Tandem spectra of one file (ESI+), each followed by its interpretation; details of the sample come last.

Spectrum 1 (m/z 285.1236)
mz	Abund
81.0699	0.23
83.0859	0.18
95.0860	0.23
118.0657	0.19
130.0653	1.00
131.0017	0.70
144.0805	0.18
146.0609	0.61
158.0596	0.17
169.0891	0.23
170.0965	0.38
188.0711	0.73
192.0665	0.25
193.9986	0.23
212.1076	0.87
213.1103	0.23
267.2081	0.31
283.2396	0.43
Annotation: C16H17N2O3+; most likely C16H16N2O3 as [M+H]+. No structure assigned. RT = 705 s.
Assigned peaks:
  81.0699 = C6H9+
  83.0859 = C6H11+
  95.0860 = C7H11+
  118.0657 = C8H8N+
  130.0653 = C9H8N+
  144.0805 = C10H10N+
  146.0609 = C9H8NO+
  158.0596 = C10H8NO+
  169.0891 = C12H11N+•
  170.0965 = C12H12N+
  188.0711 = C11H10NO2+ loss of C5H7NO
  192.0665 = C10H10NO3+ loss of C6H7N
  212.1076 = C14H14NO+ loss of C2H3NO2
Possible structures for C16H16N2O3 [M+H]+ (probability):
  O=C(O)C(Cc1c[nH]c2ccccc12)NCc1ccco1, p=7%
  3-(1H-indol-3-yl)-2-(pent-4-ynoylamino)propanoic acid, C#CCCC(=O)NC(Cc1c[nH]c2ccccc12)C(=O)O, p=7%
  none of these, p=86%

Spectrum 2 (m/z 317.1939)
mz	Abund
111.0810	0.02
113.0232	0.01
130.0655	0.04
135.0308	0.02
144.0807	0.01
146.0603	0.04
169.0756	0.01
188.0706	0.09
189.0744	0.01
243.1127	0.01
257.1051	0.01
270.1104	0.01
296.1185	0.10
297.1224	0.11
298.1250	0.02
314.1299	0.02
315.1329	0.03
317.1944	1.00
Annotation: Composition C14H30NaO6+; not identified further. Another ion of the same compound would help confirm this. RT = 705 s

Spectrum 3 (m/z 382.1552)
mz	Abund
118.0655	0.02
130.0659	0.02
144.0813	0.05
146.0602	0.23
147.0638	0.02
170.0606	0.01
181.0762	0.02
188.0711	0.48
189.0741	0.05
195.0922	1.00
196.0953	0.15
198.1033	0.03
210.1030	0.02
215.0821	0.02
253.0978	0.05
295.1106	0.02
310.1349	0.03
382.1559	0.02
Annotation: Tentatively N-9-acridinyltryptophan, O=C(O)C(Cc1c[nH]c2ccccc12)Nc1c2ccccc2nc2ccccc12 or a related isomer (C24H19N3O2, [M+H]+). RT = 725 s.
Assigned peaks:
  144.0813 = C10H10N+
  146.0602 = C9H8NO+
  188.0711 = C11H10NO2+
  195.0922 = C13H11N2+
  253.0978 = C15H13N2O2+
  382.1559 = C24H20N3O2+ (precursor)
Possible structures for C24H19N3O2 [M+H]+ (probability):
  N-9-acridinyltryptophan, O=C(O)C(Cc1c[nH]c2ccccc12)Nc1c2ccccc2nc2ccccc12, p=35%
  O=C(O)C1Cc2c([nH]c3ccccc23)C(c2ccc3[nH]c4ccccc4c3c2)N1 (in silico), p=4%
  none of these, p=61%

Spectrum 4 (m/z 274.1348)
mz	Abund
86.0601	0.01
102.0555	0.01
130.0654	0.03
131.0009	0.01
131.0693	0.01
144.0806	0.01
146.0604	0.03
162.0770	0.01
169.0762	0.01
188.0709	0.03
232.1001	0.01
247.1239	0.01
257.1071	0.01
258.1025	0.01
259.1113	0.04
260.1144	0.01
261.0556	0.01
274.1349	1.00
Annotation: Neutral losses: HCN to 247.1239. Fragments with one fitting formula: 144.0806 C10H10N+, 130.0654 C9H8N+. RT = 736 s

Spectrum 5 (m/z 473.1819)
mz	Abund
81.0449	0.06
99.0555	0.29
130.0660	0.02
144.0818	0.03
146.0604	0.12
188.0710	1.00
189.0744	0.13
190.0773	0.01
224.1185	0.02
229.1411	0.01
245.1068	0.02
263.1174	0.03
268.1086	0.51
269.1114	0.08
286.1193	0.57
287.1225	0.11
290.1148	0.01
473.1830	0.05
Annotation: Ion formula probably C26H25N4O5+. RT = 662 s.
Assigned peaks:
  81.0449 = C4H5N2+
  99.0555 = C4H7N2O+
  146.0604 = C9H8NO+
  188.0710 = C11H10NO2+
  268.1086 = C15H14N3O2+
  286.1193 = C15H16N3O3+
  473.1830 = C26H25N4O5+ (precursor)

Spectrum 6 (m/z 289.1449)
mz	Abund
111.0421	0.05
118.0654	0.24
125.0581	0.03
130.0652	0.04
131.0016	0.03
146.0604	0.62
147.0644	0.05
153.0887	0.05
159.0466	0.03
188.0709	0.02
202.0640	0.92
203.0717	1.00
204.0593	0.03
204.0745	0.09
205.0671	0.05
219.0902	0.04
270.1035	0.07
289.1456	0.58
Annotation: C12H26NaO4S+; most likely C12H26O4S as [M+Na]+. No structure assigned. Another ion of the same compound would help confirm this. RT = 693 s.
Assigned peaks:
  111.0421 = C4H8NaO2+
  153.0887 = C7H14NaO2+
  203.0717 = C7H16NaO3S+ loss of C5H10O
  289.1456 = C12H26NaO4S+ (precursor)

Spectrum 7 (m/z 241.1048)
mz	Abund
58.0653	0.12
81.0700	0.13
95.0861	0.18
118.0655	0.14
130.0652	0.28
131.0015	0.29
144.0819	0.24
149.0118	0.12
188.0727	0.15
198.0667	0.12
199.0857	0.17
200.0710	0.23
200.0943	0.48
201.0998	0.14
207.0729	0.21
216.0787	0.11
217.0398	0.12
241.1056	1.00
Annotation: Fragments with one fitting formula: 130.0652 C9H8N+, 118.0655 C8H8N+, 95.0861 C7H11+, 81.0700 C6H9+, 58.0653 C3H8N+. RT = 639 s

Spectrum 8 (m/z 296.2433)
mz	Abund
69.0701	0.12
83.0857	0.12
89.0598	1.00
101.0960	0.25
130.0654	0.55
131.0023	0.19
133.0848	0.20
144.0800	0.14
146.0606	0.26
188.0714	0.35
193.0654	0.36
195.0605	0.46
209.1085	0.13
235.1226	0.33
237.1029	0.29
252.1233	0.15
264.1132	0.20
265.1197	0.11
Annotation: Fragments with one fitting formula: 89.0598 C4H9O2+, 83.0857 C6H11+, 69.0701 C5H9+. RT = 685 s

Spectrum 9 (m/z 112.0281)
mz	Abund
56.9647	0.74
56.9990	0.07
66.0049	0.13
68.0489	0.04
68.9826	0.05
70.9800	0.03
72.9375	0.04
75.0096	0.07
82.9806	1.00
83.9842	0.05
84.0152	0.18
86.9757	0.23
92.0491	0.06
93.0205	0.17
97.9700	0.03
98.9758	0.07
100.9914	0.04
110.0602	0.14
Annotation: No confident match or formula. RT = 677 s

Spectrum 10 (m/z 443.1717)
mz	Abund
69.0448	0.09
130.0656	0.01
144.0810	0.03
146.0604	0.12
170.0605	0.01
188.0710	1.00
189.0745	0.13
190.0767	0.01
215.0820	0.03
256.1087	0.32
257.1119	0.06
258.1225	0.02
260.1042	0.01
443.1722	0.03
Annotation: Ion formula probably C25H23N4O4+. RT = 698 s.
Assigned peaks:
  69.0448 = C3H5N2+
  146.0604 = C9H8NO+
  188.0710 = C11H10NO2+
  256.1087 = C14H14N3O2+
  443.1722 = C25H23N4O4+ (precursor)

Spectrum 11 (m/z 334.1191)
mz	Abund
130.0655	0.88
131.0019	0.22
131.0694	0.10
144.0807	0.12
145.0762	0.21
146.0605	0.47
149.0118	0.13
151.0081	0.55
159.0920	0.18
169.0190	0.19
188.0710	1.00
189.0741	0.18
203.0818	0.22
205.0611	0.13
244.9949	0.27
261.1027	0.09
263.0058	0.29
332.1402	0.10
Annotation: Probably not a sample metabolite as such: calcium adduct ion, CaC9H27N2O6Cl+. RT = 633 s

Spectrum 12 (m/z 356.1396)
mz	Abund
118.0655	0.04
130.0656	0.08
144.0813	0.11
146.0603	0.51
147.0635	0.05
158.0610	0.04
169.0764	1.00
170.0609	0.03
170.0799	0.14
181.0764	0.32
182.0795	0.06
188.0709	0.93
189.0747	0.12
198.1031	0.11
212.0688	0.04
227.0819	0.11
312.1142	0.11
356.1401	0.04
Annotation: Ion formula probably C22H18N3O2+. Another ion of the same compound would help confirm this. RT = 697 s.
Assigned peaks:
  118.0655 = C8H8N+
  130.0656 = C9H8N+
  144.0813 = C10H10N+
  146.0603 = C9H8NO+
  169.0764 = C11H9N2+
  181.0764 = C12H9N2+
  188.0709 = C11H10NO2+
  198.1031 = C12H12N3+
  227.0819 = C13H11N2O2+
  312.1142 = C20H14N3O+ loss of C2H4O
  356.1401 = C22H18N3O2+ (precursor)

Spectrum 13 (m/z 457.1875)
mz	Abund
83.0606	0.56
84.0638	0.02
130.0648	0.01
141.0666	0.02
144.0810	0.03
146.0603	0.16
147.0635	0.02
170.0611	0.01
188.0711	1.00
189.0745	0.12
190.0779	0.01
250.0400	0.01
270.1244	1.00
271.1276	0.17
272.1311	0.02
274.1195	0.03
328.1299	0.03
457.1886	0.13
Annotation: Fragments with one fitting formula: 83.0606 C4H7N2+. Candidate ion formulas, none certain: C26H25N4O4+ (score 0.49, explains 89%). RT = 729 s

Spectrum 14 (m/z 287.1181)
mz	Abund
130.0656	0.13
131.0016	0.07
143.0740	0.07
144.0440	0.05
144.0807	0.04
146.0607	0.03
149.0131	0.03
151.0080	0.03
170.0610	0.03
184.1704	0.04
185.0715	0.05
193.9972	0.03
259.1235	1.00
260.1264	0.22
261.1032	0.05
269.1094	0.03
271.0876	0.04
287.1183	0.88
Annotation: Neutral losses: CO to 259.1235. Candidate ion formulas, none certain: C19H15N2O+ (score 0.95, explains 60%). Top candidate: [M+H]+ of C19H14N2O. Assuming C19H15N2O+: assigned ions: 261.1032 C17H13N2O+, 259.1235 C18H15N2+, 185.0715 C11H9N2O+, 144.0807 C10H10N+, 144.0440 C9H6NO+, 130.0656 C9H8N+. RT = 716 s

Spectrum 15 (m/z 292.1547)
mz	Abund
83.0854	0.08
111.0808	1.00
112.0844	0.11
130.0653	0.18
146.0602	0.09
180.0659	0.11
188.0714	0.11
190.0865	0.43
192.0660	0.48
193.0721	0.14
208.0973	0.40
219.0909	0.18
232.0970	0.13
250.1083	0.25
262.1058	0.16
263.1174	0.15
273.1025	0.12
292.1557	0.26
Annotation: C16H22NO4+; most likely C16H21NO4 as [M+H]+. No structure assigned. RT = 738 s.
Assigned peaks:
  83.0854 = C6H11+
  111.0808 = C7H11O+
  130.0653 = C9H8N+
  146.0602 = C9H8NO+
  180.0659 = C9H10NO3+
  188.0714 = C11H10NO2+
  190.0865 = C11H12NO2+
  192.0660 = C10H10NO3+
  208.0973 = C11H14NO3+ loss of C5H8O
  232.0970 = C13H14NO3+ loss of C3H8O
  250.1083 = C13H16NO4+ loss of C3H6
  292.1557 = C16H22NO4+ (precursor)

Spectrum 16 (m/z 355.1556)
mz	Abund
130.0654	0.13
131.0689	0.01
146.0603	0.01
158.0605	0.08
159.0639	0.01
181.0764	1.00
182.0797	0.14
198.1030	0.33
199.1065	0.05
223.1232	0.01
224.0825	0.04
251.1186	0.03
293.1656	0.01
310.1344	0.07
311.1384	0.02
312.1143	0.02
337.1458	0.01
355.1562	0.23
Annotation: Ion formula probably C22H19N4O+. RT = 690 s.
Assigned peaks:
  130.0654 = C9H8N+
  158.0605 = C10H8NO+
  181.0764 = C12H9N2+
  198.1030 = C12H12N3+
  224.0825 = C13H10N3O+
  310.1344 = C21H16N3+ loss of CH3NO
  355.1562 = C22H19N4O+ (precursor)

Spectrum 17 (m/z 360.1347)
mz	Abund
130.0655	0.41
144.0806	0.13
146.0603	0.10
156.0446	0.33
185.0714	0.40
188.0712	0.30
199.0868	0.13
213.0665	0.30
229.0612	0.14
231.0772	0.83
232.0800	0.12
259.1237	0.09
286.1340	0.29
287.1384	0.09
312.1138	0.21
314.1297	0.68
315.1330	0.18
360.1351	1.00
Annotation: [M+H]+ of C21H17N3O3; best candidate, uncertain: O=C(NC(Cc1c[nH]c2ccccc12)C(=O)O)c1ccnc2ccccc12. Class: Carboxylic acids and derivatives. RT = 719 s.
Assigned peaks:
  130.0655 = C9H8N+
  144.0806 = C10H10N+
  146.0603 = C9H8NO+
  156.0446 = C10H6NO+
  185.0714 = C11H9N2O+
  188.0712 = C11H10NO2+
  199.0868 = C12H11N2O+
  213.0665 = C12H9N2O2+
  229.0612 = C12H9N2O3+
  231.0772 = C12H11N2O3+
  259.1237 = C18H15N2+
  286.1340 = C19H16N3+ loss of C2H2O3
  312.1138 = C20H14N3O+ loss of CH4O2
  314.1297 = C20H16N3O+ loss of CH2O2
  360.1351 = C21H18N3O3+ (precursor)
Possible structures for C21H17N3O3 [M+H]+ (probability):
  O=C(NC(Cc1c[nH]c2ccccc12)C(=O)O)c1ccnc2ccccc12, p=60%
  none of these, p=40%

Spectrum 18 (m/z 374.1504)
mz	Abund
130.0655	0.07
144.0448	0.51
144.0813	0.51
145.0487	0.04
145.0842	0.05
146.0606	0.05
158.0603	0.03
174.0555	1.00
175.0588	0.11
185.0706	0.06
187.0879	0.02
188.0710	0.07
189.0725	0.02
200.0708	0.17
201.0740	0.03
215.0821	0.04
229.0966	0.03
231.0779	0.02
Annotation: C22H20N3O3+; most likely C22H19N3O3 as [M+H]+. No structure assigned. RT = 702 s.
Assigned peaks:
  130.0655 = C9H8N+
  144.0448 = C9H6NO+
  144.0813 = C10H10N+
  146.0606 = C9H8NO+
  174.0555 = C10H8NO2+
  185.0706 = C11H9N2O+
  188.0710 = C11H10NO2+
  200.0708 = C12H10NO2+

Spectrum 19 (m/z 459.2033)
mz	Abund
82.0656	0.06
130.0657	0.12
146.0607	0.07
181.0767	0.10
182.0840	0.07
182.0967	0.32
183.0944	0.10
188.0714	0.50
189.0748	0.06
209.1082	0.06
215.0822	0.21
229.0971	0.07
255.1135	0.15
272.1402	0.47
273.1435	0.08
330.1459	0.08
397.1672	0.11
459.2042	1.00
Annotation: Fragments with one fitting formula: 130.0657 C9H8N+, 82.0656 C5H8N+. Candidate ion formulas, none certain: C26H27N4O4+ (score 0.35, explains 91%). RT = 716 s

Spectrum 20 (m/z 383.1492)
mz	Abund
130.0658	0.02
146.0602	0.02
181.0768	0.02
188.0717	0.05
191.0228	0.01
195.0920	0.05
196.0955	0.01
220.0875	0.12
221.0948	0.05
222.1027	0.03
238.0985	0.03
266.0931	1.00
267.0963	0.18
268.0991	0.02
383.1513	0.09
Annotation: C23H19N4O2+; most likely C23H18N4O2 as [M+H]+. No structure assigned. RT = 733 s.
Assigned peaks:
  188.0717 = C11H10NO2+
  195.0920 = C13H11N2+
  220.0875 = C14H10N3+
  266.0931 = C15H12N3O2+
  383.1513 = C23H19N4O2+ (precursor)

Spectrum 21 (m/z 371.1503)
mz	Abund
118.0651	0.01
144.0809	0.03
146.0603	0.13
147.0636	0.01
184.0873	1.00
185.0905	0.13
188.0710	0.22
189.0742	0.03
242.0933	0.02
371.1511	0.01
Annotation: Ion formula probably C22H19N4O2+. RT = 667 s.
Assigned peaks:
  146.0603 = C9H8NO+
  184.0873 = C11H10N3+
  188.0710 = C11H10NO2+
  371.1511 = C22H19N4O2+ (precursor)

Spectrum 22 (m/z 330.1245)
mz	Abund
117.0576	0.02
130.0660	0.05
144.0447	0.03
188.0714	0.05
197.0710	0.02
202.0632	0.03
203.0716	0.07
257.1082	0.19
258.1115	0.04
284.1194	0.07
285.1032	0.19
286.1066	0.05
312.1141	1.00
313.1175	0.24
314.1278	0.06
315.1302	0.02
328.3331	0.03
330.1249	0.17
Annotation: C20H16N3O2+; most likely C20H15N3O2 as [M+H]+. No structure assigned. RT = 717 s.
Assigned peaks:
  130.0660 = C9H8N+
  188.0714 = C11H10NO2+
  257.1082 = C18H13N2+ loss of C2H3NO2
  284.1194 = C19H14N3+ loss of CH2O2
  285.1032 = C19H13N2O+ loss of CH3NO
  312.1141 = C20H14N3O+ loss of H2O
  330.1249 = C20H16N3O2+ (precursor)
Possible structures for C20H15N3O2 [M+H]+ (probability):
  2-hydroxy-3,4-bis(1H-indol-3-yl)-1,2-dihydropyrrol-5-one, O=C1NC(O)C(c2c[nH]c3ccccc23)=C1c1c[nH]c2ccccc12, p=4%
  O=C1NC(O)C2=C1N1c3ccccc3CC1c1[nH]c3ccccc3c12, p=3%
  Oc1[nH]c(-c2c[nH]c3ccccc23)cc1C1=c2ccccc2=NC1O, p=3%
  none of these, p=90%

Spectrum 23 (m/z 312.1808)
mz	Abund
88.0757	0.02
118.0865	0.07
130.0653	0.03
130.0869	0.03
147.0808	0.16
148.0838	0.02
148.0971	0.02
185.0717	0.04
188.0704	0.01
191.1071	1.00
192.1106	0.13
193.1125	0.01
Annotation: Ion formula probably C16H26NO5+. RT = 643 s.
Assigned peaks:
  118.0865 = C5H12NO2+
  147.0808 = C10H11O+
  191.1071 = C12H15O2+

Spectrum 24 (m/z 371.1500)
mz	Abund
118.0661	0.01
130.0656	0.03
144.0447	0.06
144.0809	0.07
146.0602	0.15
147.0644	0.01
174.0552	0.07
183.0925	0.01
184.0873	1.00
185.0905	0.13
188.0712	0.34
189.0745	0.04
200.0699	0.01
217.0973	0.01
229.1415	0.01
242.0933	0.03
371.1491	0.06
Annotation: Ion formula probably C22H19N4O2+. RT = 710 s.
Assigned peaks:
  144.0447 = C9H6NO+
  144.0809 = C10H10N+
  146.0602 = C9H8NO+
  174.0552 = C10H8NO2+
  184.0873 = C11H10N3+
  188.0712 = C11H10NO2+
  371.1491 = C22H19N4O2+ (precursor)

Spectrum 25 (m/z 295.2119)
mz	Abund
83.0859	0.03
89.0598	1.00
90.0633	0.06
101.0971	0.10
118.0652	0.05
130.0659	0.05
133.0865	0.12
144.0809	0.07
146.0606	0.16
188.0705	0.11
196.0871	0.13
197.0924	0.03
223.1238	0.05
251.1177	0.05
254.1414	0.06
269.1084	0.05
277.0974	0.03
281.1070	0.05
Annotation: Tentatively 2-[2-[2-[2-(2-butoxyethoxy)ethoxy]ethoxy]ethoxy]ethanol, CCCCOCCOCCOCCOCCOCCO or a related isomer (C14H30O6, [M+H]+). Class: Organooxygen compounds. RT = 708 s.
Assigned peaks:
  89.0598 = C4H9O2+
  101.0971 = C6H13O+
  133.0865 = C6H13O3+
Possible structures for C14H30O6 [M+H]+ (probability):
  2-[2-[2-[2-(2-butoxyethoxy)ethoxy]ethoxy]ethoxy]ethanol, CCCCOCCOCCOCCOCCOCCO, p=41%
  none of these, p=59%

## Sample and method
Acquired on: maXis
Preparation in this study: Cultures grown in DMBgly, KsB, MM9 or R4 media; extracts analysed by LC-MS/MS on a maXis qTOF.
Medium: DMBgly
Run type: medium control
Title: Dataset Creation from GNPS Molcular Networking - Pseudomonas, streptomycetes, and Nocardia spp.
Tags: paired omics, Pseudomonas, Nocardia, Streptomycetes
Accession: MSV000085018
